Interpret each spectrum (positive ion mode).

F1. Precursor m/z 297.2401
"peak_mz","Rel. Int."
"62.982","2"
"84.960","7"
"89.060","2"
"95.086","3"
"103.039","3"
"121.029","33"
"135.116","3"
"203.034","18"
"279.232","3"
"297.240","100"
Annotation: Fragments with one fitting formula: 135.116 C10H15+, 95.086 C7H11+, 89.060 C4H9O2+. No confident formula. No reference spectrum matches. Elutes at 368 s.

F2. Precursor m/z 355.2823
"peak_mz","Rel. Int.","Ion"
"73.029","1","C3H5O2+"
"89.060","2",""
"95.086","1","C7H11+"
"109.101","2","C8H13+"
"121.029","17",""
"215.071","3",""
"256.281","1",""
"295.058","2",""
"312.122","2",""
"355.283","100","precursor"
Annotation: Tentative composition C21H39O4+. The call may need more than this one scan. (p = 0.64). Elutes at 374 s.

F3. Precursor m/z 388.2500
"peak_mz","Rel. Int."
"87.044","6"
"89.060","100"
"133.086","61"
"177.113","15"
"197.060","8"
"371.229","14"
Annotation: Fragments with one fitting formula: 89.060 C4H9O2+, 87.044 C4H7O2+. No confident formula. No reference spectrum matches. Elutes at 375 s.

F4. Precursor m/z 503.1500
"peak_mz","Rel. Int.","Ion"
"121.029","100",""
"409.108","19","C26H17O5+ (loss of C6H6O)"
"503.150","37","precursor"
Annotation: Likely formula C32H22O6 ([M+H]+, ion C32H23O6+). (p = 0.89). Elutes at 383 s.

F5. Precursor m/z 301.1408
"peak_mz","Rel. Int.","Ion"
"89.060","7",""
"121.029","14",""
"133.086","3",""
"135.044","2","C8H7O2+"
"194.010","8",""
"195.012","1",""
"215.071","15",""
"245.080","4","C12H14NaO4+ (loss of C4H8)"
"268.978","3",""
"301.141","100","precursor"
Annotation: Likely formula C16H22O4 ([M+Na]+, ion C16H22NaO4+). (p = 0.94). Elutes at 388 s.
Chance of each structure for C16H22O4 [M+Na]+: Dibutyl phthalate, CCCCOC(=O)c1ccccc1C(=O)OCCCC 22%; Diisobutyl phthalate, CC(C)COC(=O)c1ccccc1C(=O)OCC(C)C 4%; something else 74%

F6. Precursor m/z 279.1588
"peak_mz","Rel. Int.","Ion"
"57.070","14","C4H9+"
"149.024","100","C8H5O3+"
"150.027","5",""
"219.058","10",""
"219.091","5",""
"279.158","7","precursor"
Annotation: Likely formula C16H22O4 ([M+H]+, ion C16H23O4+). (p = 0.98). Elutes at 388 s.
Chance of each structure for C16H22O4 [M+H]+: Dibutyl phthalate, CCCCOC(=O)c1ccccc1C(=O)OCCCC 30%; Diisobutyl phthalate, CC(C)COC(=O)c1ccccc1C(=O)OCC(C)C 6%; something else 64%

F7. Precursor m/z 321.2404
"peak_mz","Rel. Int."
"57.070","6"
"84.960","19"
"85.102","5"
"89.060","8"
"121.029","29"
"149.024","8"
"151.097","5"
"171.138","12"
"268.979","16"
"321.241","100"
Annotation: Fragments with one fitting formula: 89.060 C4H9O2+, 85.102 C6H13+, 57.070 C4H9+. No confident formula. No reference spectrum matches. Elutes at 389 s.

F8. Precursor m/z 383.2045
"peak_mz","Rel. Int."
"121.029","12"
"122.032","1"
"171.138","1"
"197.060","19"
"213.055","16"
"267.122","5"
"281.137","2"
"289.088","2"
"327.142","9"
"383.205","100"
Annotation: Ion formula C18H32NaO7+; adduct and structure open. Elutes at 391 s.

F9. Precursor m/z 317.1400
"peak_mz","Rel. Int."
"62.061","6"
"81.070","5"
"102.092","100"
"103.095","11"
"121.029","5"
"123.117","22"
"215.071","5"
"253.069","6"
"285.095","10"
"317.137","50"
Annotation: Fragments with one fitting formula: 123.117 C9H15+, 62.061 C2H8NO+. No confident formula. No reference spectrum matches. Elutes at 391 s.

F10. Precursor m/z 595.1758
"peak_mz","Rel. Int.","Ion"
"121.029","98",""
"157.064","5",""
"213.055","100","C13H9O3+"
"214.059","4",""
"409.108","61","C26H17O5+"
"410.112","12",""
"595.177","58","precursor"
Annotation: Tentative composition C38H27O7+. (p = 0.58). Elutes at 393 s.

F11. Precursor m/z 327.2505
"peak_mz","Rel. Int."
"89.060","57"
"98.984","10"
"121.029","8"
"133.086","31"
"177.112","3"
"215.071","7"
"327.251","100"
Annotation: Tentative composition C17H36NaO4+. (p = 0.57). Elutes at 393 s.

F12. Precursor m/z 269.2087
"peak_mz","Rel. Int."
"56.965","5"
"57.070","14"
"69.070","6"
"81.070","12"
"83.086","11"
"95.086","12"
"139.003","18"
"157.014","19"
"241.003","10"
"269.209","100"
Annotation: Tentative composition C14H30NaO3+. Elutes at 396 s.

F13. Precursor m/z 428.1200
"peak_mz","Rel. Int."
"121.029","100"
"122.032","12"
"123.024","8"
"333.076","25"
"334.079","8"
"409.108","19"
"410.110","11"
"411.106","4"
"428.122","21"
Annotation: Losses from the precursor: H2O to 410.110. Candidate ion formulas, none certain: C17H23N3O8P+ 0.15. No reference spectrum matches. Elutes at 397 s.

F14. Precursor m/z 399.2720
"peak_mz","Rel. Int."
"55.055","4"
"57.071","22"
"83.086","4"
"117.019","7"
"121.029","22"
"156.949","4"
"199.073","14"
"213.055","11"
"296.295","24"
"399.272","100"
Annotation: Fragments with one fitting formula: 83.086 C6H11+, 57.071 C4H9+, 55.055 C4H7+. No confident formula. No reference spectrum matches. Elutes at 397 s.

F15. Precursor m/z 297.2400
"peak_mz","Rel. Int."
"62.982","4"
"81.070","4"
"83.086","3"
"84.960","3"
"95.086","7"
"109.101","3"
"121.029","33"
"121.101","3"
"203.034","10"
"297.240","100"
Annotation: Fragments with one fitting formula: 95.086 C7H11+, 83.086 C6H11+, 81.070 C6H9+. No confident formula. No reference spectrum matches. Elutes at 399 s.

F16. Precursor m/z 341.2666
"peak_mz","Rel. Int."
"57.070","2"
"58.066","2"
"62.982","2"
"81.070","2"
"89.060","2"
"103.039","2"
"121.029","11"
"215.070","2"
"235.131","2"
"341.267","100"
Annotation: Fragments with one fitting formula: 103.039 C4H7O3+, 89.060 C4H9O2+, 81.070 C6H9+, 58.066 C3H8N+, 57.070 C4H9+. No confident formula. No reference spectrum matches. Elutes at 400 s.

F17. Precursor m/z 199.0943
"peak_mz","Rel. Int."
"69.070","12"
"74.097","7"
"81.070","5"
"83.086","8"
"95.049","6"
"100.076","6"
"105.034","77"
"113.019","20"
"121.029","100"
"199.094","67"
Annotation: Fragments with one fitting formula: 83.086 C6H11+, 69.070 C5H9+. No confident formula. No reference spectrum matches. Elutes at 401 s.

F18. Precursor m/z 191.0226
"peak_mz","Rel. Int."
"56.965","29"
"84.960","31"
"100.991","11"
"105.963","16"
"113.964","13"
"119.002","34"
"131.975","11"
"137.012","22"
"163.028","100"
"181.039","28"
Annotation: Reads as calcium adduct ion (CaC5H11O5+). (p = 0.67). Elutes at 402 s.

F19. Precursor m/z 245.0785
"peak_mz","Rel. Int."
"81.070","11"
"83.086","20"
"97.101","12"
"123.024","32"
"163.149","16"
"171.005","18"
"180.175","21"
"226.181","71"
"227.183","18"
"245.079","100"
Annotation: Fragments with one fitting formula: 83.086 C6H11+, 81.070 C6H9+. No confident formula. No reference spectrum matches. Elutes at 402 s.

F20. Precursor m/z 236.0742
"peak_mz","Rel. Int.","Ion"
"55.055","10","C4H7+"
"56.965","27",""
"57.070","23","C4H9+"
"95.049","37","C6H7O+"
"116.053","17",""
"141.001","37","C6H5O2S+ (loss of C6H9N)"
"163.028","18",""
"179.107","18",""
"207.054","44",""
"219.048","100","C12H11O2S+ (loss of NH3)"
Annotation: [M+NH4]+ of C12H10O2S; a weak lead is Diphenylsulfone, O=S(=O)(c1ccccc1)c1ccccc1 or something close to it. (p = 0.68). Elutes at 403 s.
Chance of each structure for C12H10O2S [M+NH4]+: Diphenylsulfone, O=S(=O)(c1ccccc1)c1ccccc1 15%; something else 85%

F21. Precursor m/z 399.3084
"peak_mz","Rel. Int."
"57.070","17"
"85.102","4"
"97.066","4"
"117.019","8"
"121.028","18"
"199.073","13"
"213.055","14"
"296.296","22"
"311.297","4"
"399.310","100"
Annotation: Fragments with one fitting formula: 97.066 C6H9O+, 85.102 C6H13+, 57.070 C4H9+. No confident formula. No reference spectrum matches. Elutes at 413 s.

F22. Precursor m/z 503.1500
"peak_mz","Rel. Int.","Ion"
"121.029","100",""
"409.108","19","C26H17O5+ (loss of C6H6O)"
"503.150","35","precursor"
Annotation: Likely formula C32H22O6 ([M+H]+, ion C32H23O6+). (p = 0.89). Elutes at 413 s.

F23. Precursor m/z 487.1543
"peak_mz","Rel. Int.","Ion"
"105.034","33","C7H5O+"
"121.029","100",""
"393.113","21","C26H17O4+ (loss of C6H6O)"
"409.104","10",""
"487.156","55","precursor"
Annotation: Tentative composition C32H23O5+. (p = 0.61). Elutes at 418 s.

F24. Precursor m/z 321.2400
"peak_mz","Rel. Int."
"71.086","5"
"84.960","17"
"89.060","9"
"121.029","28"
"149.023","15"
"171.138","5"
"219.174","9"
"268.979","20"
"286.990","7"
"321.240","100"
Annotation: Tentative composition C18H34NaO3+. The call may need more than this one scan. Elutes at 419 s.

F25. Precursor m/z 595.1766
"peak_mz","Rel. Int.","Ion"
"90.977","5",""
"121.029","91",""
"197.061","5","C13H9O2+"
"213.055","100","C13H9O3+"
"409.109","58","C26H17O5+"
"501.136","15","C32H21O6+ (loss of C6H6O)"
"595.176","53","precursor"
Annotation: Tentative composition C38H27O7+. (p = 0.58). Elutes at 423 s.

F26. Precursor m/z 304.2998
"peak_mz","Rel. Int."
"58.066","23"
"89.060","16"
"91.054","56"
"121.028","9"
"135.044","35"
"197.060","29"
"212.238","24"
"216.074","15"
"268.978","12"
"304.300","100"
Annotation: Ion formula C21H38N+; adduct and structure open. Elutes at 423 s.

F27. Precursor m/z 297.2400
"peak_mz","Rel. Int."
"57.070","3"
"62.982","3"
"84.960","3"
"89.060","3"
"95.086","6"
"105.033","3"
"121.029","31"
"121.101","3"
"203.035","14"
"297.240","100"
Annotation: Fragments with one fitting formula: 95.086 C7H11+, 89.060 C4H9O2+, 57.070 C4H9+. No confident formula. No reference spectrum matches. Elutes at 429 s.

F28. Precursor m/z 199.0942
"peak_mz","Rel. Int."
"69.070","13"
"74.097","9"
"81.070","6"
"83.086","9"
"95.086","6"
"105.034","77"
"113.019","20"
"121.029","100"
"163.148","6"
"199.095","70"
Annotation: Fragments with one fitting formula: 83.086 C6H11+, 69.070 C5H9+. No confident formula. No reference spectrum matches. Elutes at 431 s.

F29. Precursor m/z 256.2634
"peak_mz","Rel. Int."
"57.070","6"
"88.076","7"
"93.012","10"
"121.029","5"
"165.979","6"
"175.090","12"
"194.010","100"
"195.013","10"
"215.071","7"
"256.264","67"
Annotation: Tentative composition C16H34NO+. Some main peaks are unassigned, so the spectrum may be mixed. Elutes at 432 s.

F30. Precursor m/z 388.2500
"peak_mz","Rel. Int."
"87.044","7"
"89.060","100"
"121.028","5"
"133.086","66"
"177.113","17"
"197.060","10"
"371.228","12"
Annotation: Fragments with one fitting formula: 89.060 C4H9O2+, 87.044 C4H7O2+. Candidate ion formulas, none certain: C20H38NO4S+ 0.33. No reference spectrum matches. Elutes at 436 s.

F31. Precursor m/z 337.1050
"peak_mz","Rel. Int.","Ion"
"71.086","3","C5H11+"
"81.070","9","C6H9+"
"89.060","8",""
"95.085","7","C7H11+"
"109.101","6","C8H13+"
"121.029","19",""
"123.008","3",""
"243.029","6","C13H7O5+ (loss of C5H11Na)"
"308.902","4",""
"337.105","100","precursor"
Annotation: Likely formula C18H18O5 ([M+Na]+, ion C18H18NaO5+). (p = 0.81). Elutes at 437 s.

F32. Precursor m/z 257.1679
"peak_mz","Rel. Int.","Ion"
"88.076","8","C4H10NO+"
"93.012","22",""
"121.029","9",""
"175.090","26","C7H15N2OS+ (loss of C6H10)"
"194.010","26",""
"195.013","14",""
"196.005","8",""
"215.071","9",""
"226.180","9",""
"257.169","100","precursor"
Annotation: Tentative composition C13H25N2OS+. (p = 0.59). Elutes at 438 s.
Chance of each structure for C13H24N2OS [M+H]+: cyclohexyl-(cyclohexylamino)carbamothioic S-acid, O=C(S)N(NC1CCCCC1)C1CCCCC1 7%; ON(C(=S)NC1CCCCC1)C1CCCCC1 5%; something else 88%

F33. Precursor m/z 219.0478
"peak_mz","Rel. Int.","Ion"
"53.039","5","C4H5+"
"77.039","7","C6H5+ phenyl"
"95.049","100","C6H7O+"
"105.045","14",""
"141.001","89","C6H5O2S+ (*S(=O)(=O)c1ccccc1)"
"219.048","57","precursor"
Annotation: [M+H]+ of C12H10O2S, probably Diphenylsulfone, O=S(=O)(c1ccccc1)c1ccccc1. (p = 0.90). Elutes at 439 s.
Chance of each structure for C12H10O2S [M+H]+: Diphenylsulfone, O=S(=O)(c1ccccc1)c1ccccc1 90%; something else 10%

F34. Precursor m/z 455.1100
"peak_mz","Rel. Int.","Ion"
"121.029","100",""
"210.186","13",""
"211.189","13",""
"213.055","6","C13H9O3+"
"317.082","30","C20H13O4+"
"383.128","7","C25H19O4+ (loss of C2O3)"
"409.109","19","C26H17O5+ (loss of CH2O2)"
"411.124","18","C26H19O5+ (loss of CO2)"
"413.265","6",""
"455.112","11","precursor"
Annotation: Tentative composition C27H19O7+. (p = 0.53). Elutes at 440 s.

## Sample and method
MS platform: Q Exactive
Method: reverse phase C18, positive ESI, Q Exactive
Run type: blank
Data set: ABX 3D Mouse Plates 1-16
